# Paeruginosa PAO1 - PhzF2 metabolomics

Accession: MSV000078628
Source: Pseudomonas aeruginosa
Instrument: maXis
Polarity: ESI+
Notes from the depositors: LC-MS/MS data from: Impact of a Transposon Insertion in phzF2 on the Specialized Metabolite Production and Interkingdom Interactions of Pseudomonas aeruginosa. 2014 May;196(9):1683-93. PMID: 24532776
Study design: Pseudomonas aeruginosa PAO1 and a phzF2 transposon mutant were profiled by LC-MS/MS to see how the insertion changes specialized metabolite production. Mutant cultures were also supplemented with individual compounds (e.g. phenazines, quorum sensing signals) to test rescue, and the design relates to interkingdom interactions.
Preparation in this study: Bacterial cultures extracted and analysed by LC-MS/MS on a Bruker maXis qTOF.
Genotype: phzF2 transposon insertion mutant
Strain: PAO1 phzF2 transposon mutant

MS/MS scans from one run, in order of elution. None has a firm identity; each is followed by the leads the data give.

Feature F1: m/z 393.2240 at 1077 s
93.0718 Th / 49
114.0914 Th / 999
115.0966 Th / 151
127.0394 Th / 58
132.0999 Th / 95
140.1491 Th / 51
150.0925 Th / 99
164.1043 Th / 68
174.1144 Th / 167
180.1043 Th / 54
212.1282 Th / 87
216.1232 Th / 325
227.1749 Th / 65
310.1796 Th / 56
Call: By mass alone: 127.0394 C6H7O3+, 114.0914 C6H12NO+. Formula candidates: C17H33N2O8+ 0.10.

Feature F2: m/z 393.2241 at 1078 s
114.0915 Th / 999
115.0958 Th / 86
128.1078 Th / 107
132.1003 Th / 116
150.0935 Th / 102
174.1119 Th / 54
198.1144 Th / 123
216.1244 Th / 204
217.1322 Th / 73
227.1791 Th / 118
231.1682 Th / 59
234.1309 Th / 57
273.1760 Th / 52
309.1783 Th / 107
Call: By mass alone: 128.1078 C7H14NO+, 114.0915 C6H12NO+.

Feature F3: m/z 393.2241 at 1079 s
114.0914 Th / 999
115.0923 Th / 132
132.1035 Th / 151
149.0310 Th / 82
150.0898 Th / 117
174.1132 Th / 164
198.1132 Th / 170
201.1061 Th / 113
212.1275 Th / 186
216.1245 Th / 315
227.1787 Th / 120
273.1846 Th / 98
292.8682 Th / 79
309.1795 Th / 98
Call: By mass alone: 174.1132 C8H16NO3+, 114.0914 C6H12NO+.

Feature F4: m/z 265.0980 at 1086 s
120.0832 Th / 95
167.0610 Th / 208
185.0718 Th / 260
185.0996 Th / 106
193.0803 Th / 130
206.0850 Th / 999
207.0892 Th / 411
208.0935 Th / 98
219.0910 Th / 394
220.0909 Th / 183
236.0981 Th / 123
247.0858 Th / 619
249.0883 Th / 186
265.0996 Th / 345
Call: Ion formula probably C16H13N2O2+. The call may need more than this one scan. Estimated probability 0.83.
Peaks: m/z 265.0996 C16H13N2O2+ (precursor) | m/z 219.0910 C15H11N2+ | m/z 206.0850 C14H10N2+• | m/z 185.0718 C11H9N2O+ | m/z 167.0610 C11H7N2+
Ranked candidates for C16H12N2O2 [M+H]+: Perlolyrine, OCc1ccc(-c2nccc3c2[nH]c2ccccc23)o1 (0.29) | [2-(9H-pyrido[3,4-b]indol-1-yl)furan-3-yl]methanol, OCc1ccoc1-c1nccc2c1[nH]c1ccccc12 (0.19) | OCc1ccc(-c2nccc3[nH]c4ccccc4c23)o1 (0.05) | not listed (0.47)

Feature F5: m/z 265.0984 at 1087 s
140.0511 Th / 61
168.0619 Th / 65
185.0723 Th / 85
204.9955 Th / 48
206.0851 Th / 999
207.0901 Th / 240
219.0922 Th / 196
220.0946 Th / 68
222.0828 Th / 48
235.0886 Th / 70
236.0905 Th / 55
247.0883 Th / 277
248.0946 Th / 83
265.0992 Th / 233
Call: Ion formula probably C16H13N2O2+. The call may need more than this one scan.

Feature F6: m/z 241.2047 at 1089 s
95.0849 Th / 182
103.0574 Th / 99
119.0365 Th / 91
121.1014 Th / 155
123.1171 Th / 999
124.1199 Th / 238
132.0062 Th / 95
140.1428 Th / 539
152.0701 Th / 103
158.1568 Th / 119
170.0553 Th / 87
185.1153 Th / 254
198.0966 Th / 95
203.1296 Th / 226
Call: Not annotated.

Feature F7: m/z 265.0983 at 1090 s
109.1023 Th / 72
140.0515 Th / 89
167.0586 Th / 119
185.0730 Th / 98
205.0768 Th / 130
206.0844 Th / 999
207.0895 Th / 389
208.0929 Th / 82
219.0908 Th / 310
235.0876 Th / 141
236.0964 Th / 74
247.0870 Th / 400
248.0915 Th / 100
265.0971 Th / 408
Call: Neutral losses: H2O to 247.0870, CH2O to 235.0876, C2H4O2 to 205.0768. Formula candidates: C13H14FN2O3+ 0.18.

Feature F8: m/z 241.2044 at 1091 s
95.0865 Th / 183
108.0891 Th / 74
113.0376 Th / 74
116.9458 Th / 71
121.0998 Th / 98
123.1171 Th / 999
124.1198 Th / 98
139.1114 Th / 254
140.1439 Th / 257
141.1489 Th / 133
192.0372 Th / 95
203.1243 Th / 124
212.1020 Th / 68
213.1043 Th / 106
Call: By mass alone: 140.1439 C9H18N+.

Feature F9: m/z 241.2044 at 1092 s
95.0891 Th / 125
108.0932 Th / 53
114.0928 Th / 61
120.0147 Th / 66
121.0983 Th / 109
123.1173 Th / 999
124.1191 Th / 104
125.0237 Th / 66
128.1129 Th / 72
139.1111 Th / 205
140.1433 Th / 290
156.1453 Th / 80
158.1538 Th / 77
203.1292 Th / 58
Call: No confident match or formula.

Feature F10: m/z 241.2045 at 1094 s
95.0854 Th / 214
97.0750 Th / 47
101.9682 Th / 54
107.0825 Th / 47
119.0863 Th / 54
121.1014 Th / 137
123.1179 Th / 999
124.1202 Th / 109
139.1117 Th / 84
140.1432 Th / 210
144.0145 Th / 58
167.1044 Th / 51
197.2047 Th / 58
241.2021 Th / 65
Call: No annotation.

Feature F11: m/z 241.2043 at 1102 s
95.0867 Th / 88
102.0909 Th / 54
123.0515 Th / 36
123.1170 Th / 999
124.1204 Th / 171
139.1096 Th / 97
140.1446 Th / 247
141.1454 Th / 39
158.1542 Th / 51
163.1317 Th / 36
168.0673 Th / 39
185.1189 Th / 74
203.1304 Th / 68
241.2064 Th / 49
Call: By mass alone: 158.1542 C9H20NO+.

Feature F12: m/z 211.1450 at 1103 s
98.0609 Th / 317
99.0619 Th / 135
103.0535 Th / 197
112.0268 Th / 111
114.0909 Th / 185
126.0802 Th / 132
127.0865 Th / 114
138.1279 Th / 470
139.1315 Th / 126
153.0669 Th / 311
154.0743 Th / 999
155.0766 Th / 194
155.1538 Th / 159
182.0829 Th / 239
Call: Tentatively Cyclo(proline-leucine), CC(C)CC1NC(=O)C2CCCN2C1=O or a related isomer (C11H18N2O2, [M+H]+). Class: Carboxylic acids and derivatives. Estimated probability 0.58.
Peaks: m/z 155.1538 C9H19N2+ | m/z 154.0743 C7H10N2O2+• | m/z 153.0669 C7H9N2O2+ | m/z 138.1279 C9H16N+ | m/z 127.0865 C6H11N2O+ | m/z 114.0909 C6H12NO+ | m/z 112.0268 C4H4N2O2+• | m/z 103.0535 C8H7+ | m/z 98.0609 C5H8NO+
Ranked candidates for C11H18N2O2 [M+H]+: Cyclo(proline-leucine), CC(C)CC1NC(=O)C2CCCN2C1=O (0.58) | not listed (0.42)

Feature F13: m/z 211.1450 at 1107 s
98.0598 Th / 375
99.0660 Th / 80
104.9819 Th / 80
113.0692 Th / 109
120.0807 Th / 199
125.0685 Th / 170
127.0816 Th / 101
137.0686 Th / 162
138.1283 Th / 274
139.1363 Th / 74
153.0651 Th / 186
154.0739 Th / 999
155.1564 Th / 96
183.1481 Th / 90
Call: Tentatively Cyclo(proline-leucine), CC(C)CC1NC(=O)C2CCCN2C1=O or a related isomer (C11H18N2O2, [M+H]+). Class: Carboxylic acids and derivatives. A better scan would help confirm this. Estimated probability 0.56.
Peaks: m/z 154.0739 C7H10N2O2+• | m/z 153.0651 C7H9N2O2+ | m/z 138.1283 C9H16N+ | m/z 120.0807 C8H10N+ | m/z 98.0598 C5H8NO+
Ranked candidates for C11H18N2O2 [M+H]+: Cyclo(proline-leucine), CC(C)CC1NC(=O)C2CCCN2C1=O (0.56) | not listed (0.44)

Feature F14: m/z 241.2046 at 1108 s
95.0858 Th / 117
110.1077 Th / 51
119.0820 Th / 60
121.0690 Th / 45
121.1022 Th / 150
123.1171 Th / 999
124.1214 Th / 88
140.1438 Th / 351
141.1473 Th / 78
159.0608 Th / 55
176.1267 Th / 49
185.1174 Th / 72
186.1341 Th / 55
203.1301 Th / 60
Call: By mass alone: 140.1438 C9H18N+.

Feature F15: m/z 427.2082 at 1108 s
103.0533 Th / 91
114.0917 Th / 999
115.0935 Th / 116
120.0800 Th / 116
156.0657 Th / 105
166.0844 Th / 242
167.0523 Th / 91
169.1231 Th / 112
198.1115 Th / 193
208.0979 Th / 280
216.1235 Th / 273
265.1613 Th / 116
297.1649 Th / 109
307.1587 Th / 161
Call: By mass alone: 169.1231 C10H17O2+, 156.0657 C7H10NO3+, 114.0917 C6H12NO+.

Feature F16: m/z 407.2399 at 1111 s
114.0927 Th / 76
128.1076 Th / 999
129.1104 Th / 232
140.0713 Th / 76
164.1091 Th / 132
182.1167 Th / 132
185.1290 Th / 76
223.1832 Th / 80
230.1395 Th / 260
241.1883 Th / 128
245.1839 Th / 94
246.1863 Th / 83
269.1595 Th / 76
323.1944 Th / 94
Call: By mass alone: 140.0713 C7H10NO2+, 128.1076 C7H14NO+. Formula candidates: C18H35N2O8+ 0.10.

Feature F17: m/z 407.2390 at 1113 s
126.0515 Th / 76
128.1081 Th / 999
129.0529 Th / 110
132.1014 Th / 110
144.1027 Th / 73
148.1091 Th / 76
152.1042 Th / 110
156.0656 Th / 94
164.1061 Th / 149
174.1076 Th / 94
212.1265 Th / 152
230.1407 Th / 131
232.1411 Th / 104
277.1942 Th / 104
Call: By mass alone: 156.0656 C7H10NO3+, 144.1027 C7H14NO2+.

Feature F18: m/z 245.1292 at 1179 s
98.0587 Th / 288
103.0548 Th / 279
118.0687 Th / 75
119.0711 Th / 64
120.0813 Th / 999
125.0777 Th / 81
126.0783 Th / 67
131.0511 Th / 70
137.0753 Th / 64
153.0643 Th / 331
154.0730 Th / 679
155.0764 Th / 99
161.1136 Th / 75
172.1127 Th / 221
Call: Likely cyclo(L-Phe-D-Pro), O=C1NC(Cc2ccccc2)C(=O)N2CCCC12 or a close isomer (C14H16N2O2, [M+H]+). Class: Carboxylic acids and derivatives. A better scan would help confirm this. Estimated probability 0.75.
Peaks: m/z 172.1127 C12H14N+ | m/z 154.0730 C7H10N2O2+• | m/z 120.0813 C8H10N+ | m/z 103.0548 C8H7+
Ranked candidates for C14H16N2O2 [M+H]+: cyclo(L-Phe-D-Pro), O=C1NC(Cc2ccccc2)C(=O)N2CCCC12 (0.75) | not listed (0.25)

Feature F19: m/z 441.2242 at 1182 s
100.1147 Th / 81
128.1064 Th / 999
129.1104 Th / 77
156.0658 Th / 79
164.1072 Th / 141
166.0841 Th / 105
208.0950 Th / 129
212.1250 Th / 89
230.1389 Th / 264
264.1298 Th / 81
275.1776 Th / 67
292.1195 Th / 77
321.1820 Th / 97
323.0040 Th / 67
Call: By mass alone: 164.1072 C10H14NO+, 156.0658 C7H10NO3+.

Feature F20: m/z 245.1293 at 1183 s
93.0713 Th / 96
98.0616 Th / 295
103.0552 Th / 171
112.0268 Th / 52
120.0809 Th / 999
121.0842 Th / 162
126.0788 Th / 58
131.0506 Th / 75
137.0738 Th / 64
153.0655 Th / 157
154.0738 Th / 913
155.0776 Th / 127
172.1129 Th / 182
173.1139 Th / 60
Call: Likely cyclo(L-Phe-D-Pro), O=C1NC(Cc2ccccc2)C(=O)N2CCCC12 or a close isomer (C14H16N2O2, [M+H]+). Class: Carboxylic acids and derivatives. A better scan would help confirm this. Estimated probability 0.75.
Peaks: m/z 172.1129 C12H14N+ | m/z 154.0738 C7H10N2O2+• | m/z 153.0655 C7H9N2O2+ | m/z 120.0809 C8H10N+ | m/z 103.0552 C8H7+
Ranked candidates for C14H16N2O2 [M+H]+: cyclo(L-Phe-D-Pro), O=C1NC(Cc2ccccc2)C(=O)N2CCCC12 (0.75) | not listed (0.25)

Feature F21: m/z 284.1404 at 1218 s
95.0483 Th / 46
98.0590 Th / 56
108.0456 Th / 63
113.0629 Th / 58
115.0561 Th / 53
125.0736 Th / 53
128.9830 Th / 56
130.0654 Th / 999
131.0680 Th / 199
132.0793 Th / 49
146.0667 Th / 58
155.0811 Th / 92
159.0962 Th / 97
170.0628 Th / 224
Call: cyclo(L-Trp-L-Pro), O=C1NC(Cc2c[nH]c3ccccc23)C(=O)N2CCCC12 or a close isomer (C16H17N3O2, [M+H]+). Class: Carboxylic acids and derivatives. A better scan would help confirm this. Estimated probability 0.91.
Peaks: m/z 155.0811 C7H11N2O2+ | m/z 130.0654 C9H8N+
Ranked candidates for C16H17N3O2 [M+H]+: cyclo(L-Trp-L-Pro), O=C1NC(Cc2c[nH]c3ccccc23)C(=O)N2CCCC12 (0.91) | not listed (0.09)

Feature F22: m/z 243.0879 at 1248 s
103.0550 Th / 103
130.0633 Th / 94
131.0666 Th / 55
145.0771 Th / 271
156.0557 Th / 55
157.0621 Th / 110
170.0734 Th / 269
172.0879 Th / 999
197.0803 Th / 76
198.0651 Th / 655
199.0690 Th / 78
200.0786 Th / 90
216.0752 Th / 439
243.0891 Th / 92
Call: Ion formula probably C12H11N4O2+. A better scan would help confirm this.

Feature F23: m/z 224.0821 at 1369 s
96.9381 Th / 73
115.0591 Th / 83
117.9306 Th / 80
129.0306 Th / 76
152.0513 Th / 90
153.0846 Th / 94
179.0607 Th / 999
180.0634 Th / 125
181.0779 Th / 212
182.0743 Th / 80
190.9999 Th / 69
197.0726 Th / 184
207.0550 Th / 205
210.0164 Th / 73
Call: [M+H]+ of C13H9N3O; best candidate, uncertain: phenazine-1-carboxamide, NC(=O)c1cccc2nc3ccccc3nc12. The call may need more than this one scan. Estimated probability 0.64.
Peaks: m/z 207.0550 C13H7N2O+ | m/z 179.0607 C12H7N2+
Ranked candidates for C13H9N3O [M+H]+: phenazine-1-carboxamide, NC(=O)c1cccc2nc3ccccc3nc12 (0.64) | not listed (0.36)

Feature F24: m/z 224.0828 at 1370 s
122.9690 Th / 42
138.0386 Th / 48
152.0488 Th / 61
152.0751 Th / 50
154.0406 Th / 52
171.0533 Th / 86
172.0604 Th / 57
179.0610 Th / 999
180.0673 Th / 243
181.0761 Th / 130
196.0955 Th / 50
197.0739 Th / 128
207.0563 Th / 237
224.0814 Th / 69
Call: Neutral losses: NH3 to 207.0563, HNCO to 181.0761, CH3NO to 179.0610. Formula candidates: C13H10N3O+ 0.93. The first would be C13H9N3O as [M+H]+. Under C13H10N3O+: fragments: 207.0563 C13H7N2O+, 181.0761 C12H9N2+, 179.0610 C12H7N2+, 152.0488 C11H6N+. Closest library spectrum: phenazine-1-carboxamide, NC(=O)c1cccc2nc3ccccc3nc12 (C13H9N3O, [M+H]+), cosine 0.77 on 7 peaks; too weak to name it.

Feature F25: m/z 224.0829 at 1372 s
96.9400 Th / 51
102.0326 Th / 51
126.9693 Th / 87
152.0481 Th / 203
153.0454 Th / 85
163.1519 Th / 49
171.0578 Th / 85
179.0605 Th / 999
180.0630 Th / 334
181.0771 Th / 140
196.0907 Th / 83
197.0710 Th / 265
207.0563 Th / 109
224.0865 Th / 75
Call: Ion formula probably C13H10N3O+. The call may need more than this one scan. Estimated probability 0.77.
Peaks: m/z 207.0563 C13H7N2O+ | m/z 197.0710 C12H9N2O+ | m/z 181.0771 C12H9N2+ | m/z 179.0605 C12H7N2+
Ranked candidates for C13H9N3O [M+H]+: phenazine-1-carboxamide, NC(=O)c1cccc2nc3ccccc3nc12 (0.32) | not listed (0.68)

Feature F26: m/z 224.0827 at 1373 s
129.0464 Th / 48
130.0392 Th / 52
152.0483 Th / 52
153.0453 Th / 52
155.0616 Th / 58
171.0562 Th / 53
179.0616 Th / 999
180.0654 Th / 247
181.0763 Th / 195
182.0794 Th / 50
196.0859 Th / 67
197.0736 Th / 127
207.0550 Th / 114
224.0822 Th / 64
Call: Ion formula probably C13H10N3O+. The call may need more than this one scan.

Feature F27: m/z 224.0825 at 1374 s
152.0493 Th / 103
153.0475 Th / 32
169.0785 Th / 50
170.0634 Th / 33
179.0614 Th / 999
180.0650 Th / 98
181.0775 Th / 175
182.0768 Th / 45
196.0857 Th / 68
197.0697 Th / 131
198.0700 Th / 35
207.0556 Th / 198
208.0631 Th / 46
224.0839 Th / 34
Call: Ion formula probably C13H10N3O+. The call may need more than this one scan. Estimated probability 0.77.
Peaks: m/z 224.0839 C13H10N3O+ (precursor) | m/z 207.0556 C13H7N2O+ | m/z 179.0614 C12H7N2+ | m/z 152.0493 C11H6N+
Ranked candidates for C13H9N3O [M+H]+: phenazine-1-carboxamide, NC(=O)c1cccc2nc3ccccc3nc12 (0.32) | not listed (0.68)

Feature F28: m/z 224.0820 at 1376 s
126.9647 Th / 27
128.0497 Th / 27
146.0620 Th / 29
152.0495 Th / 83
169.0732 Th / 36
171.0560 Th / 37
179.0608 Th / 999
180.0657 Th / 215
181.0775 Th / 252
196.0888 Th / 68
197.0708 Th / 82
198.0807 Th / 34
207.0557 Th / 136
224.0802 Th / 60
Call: Ion formula probably C13H10N3O+. The call may need more than this one scan. Estimated probability 0.77.
Peaks: m/z 224.0802 C13H10N3O+ (precursor) | m/z 207.0557 C13H7N2O+ | m/z 197.0708 C12H9N2O+ | m/z 179.0608 C12H7N2+ | m/z 152.0495 C11H6N+
Ranked candidates for C13H9N3O [M+H]+: phenazine-1-carboxamide, NC(=O)c1cccc2nc3ccccc3nc12 (0.32) | not listed (0.68)

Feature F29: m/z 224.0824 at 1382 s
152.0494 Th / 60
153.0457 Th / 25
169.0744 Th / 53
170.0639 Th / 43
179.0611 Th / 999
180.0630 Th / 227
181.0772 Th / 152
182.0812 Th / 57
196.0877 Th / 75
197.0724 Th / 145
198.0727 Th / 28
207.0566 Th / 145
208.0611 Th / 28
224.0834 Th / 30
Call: Ion formula probably C13H10N3O+. The call may need more than this one scan. Estimated probability 0.77.
Peaks: m/z 224.0834 C13H10N3O+ (precursor) | m/z 196.0877 C12H10N3+ | m/z 181.0772 C12H9N2+ | m/z 179.0611 C12H7N2+ | m/z 152.0494 C11H6N+
Ranked candidates for C13H9N3O [M+H]+: phenazine-1-carboxamide, NC(=O)c1cccc2nc3ccccc3nc12 (0.32) | not listed (0.68)
